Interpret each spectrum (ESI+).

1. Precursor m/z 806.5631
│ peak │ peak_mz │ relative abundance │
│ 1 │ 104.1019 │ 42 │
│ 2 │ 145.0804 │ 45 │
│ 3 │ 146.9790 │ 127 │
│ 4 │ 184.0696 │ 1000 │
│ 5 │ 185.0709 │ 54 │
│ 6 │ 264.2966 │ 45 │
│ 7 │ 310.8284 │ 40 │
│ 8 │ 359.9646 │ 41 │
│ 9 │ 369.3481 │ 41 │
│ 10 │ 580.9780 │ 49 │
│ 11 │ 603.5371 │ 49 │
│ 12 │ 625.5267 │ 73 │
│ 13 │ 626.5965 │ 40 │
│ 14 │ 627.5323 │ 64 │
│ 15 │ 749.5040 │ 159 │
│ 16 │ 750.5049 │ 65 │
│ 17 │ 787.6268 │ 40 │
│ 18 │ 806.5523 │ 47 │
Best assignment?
The ion is C46H81NO8P+. A better scan would help confirm this. Elutes at 480 s.

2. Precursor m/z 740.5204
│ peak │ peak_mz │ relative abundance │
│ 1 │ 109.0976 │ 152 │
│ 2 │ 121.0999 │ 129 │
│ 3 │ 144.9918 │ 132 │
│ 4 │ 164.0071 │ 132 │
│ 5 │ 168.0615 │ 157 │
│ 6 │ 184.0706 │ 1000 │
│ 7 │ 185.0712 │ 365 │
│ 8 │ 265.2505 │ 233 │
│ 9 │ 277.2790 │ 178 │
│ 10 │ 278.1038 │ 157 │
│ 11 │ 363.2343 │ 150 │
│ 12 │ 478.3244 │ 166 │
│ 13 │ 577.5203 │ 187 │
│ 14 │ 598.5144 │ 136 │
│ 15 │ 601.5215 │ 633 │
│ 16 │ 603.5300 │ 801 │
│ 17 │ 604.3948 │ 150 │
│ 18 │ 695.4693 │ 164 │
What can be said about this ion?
Ion formula probably C41H75NO8P+. (p = 0.74). Elutes at 487 s.
Annotated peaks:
604.3948 C31H59NO8P+
603.5300 C39H71O4+
601.5215 C39H69O4+
478.3244 C24H49NO6P+
278.1038 C14H16NO5+
265.2505 C18H33O+
121.0999 C9H13+

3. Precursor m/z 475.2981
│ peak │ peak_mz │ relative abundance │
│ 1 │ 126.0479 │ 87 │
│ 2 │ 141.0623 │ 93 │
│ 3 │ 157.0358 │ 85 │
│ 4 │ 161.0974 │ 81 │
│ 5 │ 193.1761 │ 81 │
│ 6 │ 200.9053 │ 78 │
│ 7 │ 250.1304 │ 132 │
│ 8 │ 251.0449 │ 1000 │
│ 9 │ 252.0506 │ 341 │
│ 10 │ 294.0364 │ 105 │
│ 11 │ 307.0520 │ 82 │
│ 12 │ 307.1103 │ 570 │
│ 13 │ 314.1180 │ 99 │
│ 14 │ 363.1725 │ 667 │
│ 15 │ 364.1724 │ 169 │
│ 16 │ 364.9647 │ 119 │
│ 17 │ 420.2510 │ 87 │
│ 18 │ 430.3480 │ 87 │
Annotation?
Ion C28H44O4P+, likely [M+H]+ of C28H43O4P; structure open. (p = 0.72). Elutes at 498 s.
Annotated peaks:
363.1725 C20H28O4P+
307.1103 C16H20O4P+
251.0449 C12H12O4P+
Structure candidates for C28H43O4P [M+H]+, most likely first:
bis(4-tert-butylphenyl) 2-ethylhexyl phosphate, CCCCC(CC)COP(=O)(Oc1ccc(C(C)(C)C)cc1)Oc1ccc(C(C)(C)C)cc1, p=29%
CC(C)(C)CC(C)(C)c1ccc(OP(=O)(O)Oc2ccc(C(C)(C)CC(C)(C)C)cc2)cc1, p=25%
bis(2,4-ditert-butylphenyl) hydrogen phosphate, CC(C)(C)c1ccc(OP(=O)(O)Oc2ccc(C(C)(C)C)cc2C(C)(C)C)c(C(C)(C)C)c1, p=4%
other, p=42%

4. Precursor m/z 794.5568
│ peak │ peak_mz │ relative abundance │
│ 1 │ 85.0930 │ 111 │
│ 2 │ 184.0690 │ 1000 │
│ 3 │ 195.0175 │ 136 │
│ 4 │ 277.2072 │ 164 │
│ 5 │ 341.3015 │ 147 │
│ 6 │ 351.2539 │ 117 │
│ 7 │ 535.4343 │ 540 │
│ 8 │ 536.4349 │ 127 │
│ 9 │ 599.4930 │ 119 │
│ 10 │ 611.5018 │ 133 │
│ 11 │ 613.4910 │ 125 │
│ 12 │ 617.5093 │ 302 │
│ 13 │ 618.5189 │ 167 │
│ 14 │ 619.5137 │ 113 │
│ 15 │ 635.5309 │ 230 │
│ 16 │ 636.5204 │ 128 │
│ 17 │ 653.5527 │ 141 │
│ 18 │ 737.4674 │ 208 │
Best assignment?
Mass differences fit C6H8O6 to 618.5189. Elutes at 509 s.

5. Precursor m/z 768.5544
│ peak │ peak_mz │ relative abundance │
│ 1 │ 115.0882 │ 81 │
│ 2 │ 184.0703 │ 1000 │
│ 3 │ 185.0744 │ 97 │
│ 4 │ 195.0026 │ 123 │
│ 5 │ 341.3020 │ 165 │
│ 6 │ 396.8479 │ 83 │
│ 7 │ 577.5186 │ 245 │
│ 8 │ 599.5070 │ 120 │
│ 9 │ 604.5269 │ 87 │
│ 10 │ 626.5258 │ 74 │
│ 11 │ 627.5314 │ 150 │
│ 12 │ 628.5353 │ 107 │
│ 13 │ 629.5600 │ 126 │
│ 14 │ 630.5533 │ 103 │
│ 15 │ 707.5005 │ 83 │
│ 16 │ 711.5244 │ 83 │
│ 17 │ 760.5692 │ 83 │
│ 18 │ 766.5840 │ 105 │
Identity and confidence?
Ion formula probably C43H79NO8P+. Elutes at 514 s.

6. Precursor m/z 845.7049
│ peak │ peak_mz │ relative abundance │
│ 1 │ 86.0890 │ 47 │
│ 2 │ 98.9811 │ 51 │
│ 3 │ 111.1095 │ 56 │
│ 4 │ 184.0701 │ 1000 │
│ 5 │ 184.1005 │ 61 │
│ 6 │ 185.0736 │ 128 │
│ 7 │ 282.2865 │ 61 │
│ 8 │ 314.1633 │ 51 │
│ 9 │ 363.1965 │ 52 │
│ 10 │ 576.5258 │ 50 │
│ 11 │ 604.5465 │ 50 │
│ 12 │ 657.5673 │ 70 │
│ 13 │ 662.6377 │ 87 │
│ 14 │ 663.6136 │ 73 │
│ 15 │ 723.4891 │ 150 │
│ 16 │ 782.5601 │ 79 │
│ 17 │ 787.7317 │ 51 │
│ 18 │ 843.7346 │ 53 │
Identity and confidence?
Ion formula probably C48H98N2O7P+. A better scan would help confirm this. Elutes at 515 s.

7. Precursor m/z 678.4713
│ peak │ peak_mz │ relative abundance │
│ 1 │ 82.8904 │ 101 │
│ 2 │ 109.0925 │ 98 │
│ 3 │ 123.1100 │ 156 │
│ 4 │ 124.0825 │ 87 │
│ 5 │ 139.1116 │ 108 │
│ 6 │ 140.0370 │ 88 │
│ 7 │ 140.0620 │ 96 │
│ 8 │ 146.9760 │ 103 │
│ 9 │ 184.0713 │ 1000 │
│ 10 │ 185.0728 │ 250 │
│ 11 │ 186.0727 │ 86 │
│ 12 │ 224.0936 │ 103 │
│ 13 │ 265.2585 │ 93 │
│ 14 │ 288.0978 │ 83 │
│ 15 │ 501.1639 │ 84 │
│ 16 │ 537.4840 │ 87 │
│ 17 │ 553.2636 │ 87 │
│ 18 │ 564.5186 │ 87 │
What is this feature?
Ion formula probably C35H69NO9P+. Likely class: Glycerophospholipids. (p = 0.58). Elutes at 516 s.
Annotated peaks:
537.4840 C34H65O4+
288.0978 C12H19NO5P+
139.1116 C9H15O+

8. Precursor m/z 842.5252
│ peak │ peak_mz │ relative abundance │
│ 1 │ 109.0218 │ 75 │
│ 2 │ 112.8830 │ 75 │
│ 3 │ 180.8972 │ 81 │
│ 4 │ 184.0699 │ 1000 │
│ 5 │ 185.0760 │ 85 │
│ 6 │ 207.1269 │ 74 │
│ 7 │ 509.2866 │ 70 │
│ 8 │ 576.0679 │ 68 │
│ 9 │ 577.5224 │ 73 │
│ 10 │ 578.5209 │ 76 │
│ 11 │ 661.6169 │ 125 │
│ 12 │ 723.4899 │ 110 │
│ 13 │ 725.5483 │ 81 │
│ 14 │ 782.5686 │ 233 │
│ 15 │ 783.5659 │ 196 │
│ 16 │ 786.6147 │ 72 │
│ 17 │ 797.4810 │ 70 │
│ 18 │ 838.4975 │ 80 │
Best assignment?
Ion formula probably C48H77NO9P+. A better scan would help confirm this. Elutes at 517 s.

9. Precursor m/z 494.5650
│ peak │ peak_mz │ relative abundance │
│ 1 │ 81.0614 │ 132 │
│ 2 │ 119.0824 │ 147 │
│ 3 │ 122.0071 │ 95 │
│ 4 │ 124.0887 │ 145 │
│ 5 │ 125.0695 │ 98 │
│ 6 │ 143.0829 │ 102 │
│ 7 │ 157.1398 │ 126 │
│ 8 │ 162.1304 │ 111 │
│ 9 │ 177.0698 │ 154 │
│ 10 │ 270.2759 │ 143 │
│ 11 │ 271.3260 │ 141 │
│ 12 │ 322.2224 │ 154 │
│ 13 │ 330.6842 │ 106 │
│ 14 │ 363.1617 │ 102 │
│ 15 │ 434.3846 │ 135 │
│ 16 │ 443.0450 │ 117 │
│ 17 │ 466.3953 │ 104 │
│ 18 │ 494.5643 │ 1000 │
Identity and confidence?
Ion formula probably C34H72N+. A better scan would help confirm this. Some main peaks are unassigned, so the spectrum may be mixed. Elutes at 529 s.

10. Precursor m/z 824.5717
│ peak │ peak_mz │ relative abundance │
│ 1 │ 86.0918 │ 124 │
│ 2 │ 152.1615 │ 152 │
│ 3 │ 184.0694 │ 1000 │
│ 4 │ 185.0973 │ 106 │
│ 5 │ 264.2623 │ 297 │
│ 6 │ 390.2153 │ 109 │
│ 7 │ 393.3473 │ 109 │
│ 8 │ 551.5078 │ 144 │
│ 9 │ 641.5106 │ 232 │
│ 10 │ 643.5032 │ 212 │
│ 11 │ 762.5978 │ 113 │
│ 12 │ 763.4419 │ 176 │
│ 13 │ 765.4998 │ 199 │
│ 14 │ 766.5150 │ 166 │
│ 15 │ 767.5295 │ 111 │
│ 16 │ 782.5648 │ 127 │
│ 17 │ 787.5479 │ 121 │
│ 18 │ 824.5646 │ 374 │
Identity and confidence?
Ion formula probably C46H83NO9P+. A better scan would help confirm this. (p = 0.64). Elutes at 543 s.
Annotated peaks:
782.5648 C44H81NO8P+
765.4998 C43H74O9P+

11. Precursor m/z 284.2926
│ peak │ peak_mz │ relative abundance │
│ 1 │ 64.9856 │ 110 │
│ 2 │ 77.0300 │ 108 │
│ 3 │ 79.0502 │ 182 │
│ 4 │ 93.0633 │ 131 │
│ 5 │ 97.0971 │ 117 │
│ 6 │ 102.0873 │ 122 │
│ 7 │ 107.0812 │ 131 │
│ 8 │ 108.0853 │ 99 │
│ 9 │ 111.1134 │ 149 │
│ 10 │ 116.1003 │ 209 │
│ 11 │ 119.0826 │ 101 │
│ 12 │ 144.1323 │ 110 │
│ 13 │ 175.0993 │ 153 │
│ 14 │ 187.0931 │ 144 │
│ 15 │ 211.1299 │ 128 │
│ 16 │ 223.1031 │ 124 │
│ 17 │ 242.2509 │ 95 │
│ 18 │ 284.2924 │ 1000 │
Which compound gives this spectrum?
Ion formula probably C18H38NO+. A better scan would help confirm this. Some main peaks are unassigned, so the spectrum may be mixed. Elutes at 546 s.

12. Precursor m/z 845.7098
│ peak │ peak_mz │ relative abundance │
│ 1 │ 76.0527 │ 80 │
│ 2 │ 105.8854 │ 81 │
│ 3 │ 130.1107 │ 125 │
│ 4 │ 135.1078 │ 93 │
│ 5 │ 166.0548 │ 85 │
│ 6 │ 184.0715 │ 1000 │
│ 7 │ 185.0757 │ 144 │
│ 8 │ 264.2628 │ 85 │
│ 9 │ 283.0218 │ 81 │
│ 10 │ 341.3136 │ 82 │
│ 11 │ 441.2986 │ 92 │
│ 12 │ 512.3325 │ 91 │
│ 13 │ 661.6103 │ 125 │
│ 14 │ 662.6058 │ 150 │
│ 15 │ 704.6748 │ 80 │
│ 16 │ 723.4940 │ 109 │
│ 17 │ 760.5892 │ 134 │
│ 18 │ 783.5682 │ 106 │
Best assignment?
Probably PC O-40:2, C48H94NO7P, as [M+NH4]+. (p = 0.74). Elutes at 551 s.
Annotated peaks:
662.6058 C42H80NO4+
341.3136 C20H41N2O2+

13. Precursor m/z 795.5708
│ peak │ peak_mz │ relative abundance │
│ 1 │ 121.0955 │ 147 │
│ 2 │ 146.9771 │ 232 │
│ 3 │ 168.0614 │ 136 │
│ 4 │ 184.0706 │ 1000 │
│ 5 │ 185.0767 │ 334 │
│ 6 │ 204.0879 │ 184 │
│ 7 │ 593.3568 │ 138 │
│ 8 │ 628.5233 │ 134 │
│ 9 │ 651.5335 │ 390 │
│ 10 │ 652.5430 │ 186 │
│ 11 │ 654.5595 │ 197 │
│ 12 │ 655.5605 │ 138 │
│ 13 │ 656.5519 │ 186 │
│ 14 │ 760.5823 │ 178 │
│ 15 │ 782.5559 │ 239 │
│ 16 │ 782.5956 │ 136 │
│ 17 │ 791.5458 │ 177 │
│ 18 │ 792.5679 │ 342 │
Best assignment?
Ion formula probably C45H81NO8P+. The selected precursor is its M+1 isotope peak. Elutes at 563 s.

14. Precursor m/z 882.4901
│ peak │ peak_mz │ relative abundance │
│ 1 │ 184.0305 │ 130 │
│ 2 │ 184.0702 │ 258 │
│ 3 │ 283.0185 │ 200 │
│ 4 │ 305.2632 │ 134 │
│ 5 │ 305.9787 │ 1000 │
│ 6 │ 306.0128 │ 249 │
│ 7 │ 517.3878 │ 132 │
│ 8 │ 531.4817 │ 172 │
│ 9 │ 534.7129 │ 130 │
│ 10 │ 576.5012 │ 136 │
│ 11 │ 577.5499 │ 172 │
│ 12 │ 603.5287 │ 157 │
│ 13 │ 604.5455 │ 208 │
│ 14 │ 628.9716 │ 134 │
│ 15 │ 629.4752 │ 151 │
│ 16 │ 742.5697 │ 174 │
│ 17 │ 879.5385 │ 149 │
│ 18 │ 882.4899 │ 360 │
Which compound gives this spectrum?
Unassigned. Elutes at 568 s.

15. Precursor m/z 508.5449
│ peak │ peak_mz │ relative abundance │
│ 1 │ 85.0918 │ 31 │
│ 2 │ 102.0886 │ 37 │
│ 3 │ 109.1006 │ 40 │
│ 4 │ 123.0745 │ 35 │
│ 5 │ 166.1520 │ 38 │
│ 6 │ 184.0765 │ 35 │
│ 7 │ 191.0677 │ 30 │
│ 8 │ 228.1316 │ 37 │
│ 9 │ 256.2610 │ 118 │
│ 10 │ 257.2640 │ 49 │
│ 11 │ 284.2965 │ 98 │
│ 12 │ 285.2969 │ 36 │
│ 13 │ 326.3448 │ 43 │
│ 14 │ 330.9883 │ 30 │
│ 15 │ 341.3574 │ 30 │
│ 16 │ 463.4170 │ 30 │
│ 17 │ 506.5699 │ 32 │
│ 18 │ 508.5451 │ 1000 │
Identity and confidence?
Ion formula probably C34H70NO+. Elutes at 572 s.

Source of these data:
Species named by the depositors: Homo sapiens
Acquired on: maXis
Study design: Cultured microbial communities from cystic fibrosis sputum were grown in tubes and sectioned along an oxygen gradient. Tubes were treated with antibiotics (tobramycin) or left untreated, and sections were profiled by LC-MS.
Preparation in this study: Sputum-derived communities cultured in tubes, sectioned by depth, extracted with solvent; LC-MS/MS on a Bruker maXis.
Run details: material: sputum culture section; treatment: untreated
Study: 3D WinCF Tubes
